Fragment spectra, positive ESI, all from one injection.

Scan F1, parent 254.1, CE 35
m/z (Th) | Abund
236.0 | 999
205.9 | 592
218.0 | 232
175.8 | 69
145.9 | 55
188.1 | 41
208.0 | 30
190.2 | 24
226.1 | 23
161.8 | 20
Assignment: Tentative composition C12H16NO5+. This spectrum alone may not be enough to confirm it. Retention 65.1 min.

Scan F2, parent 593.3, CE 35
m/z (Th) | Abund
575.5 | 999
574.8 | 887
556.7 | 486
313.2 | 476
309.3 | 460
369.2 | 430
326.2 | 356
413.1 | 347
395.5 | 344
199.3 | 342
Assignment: Tentative composition C33H45N4O6+. This spectrum alone may not be enough to confirm it. Retention 65.0 min.

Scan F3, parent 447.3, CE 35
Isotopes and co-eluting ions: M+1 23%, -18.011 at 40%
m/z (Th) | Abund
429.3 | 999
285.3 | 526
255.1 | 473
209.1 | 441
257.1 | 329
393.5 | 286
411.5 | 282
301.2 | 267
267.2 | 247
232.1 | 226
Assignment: Tentative composition C26H39O6+. This spectrum alone may not be enough to confirm it. Retention 65.1 min.

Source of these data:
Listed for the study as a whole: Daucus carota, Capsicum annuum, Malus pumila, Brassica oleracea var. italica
Acquired on: LTQ-FT (Thermo Fisher Scientific)
Sample metadata: organism: Capsicum annuum; isolate: KDRI2022_SE62_KP009; tissue: fruit
Project: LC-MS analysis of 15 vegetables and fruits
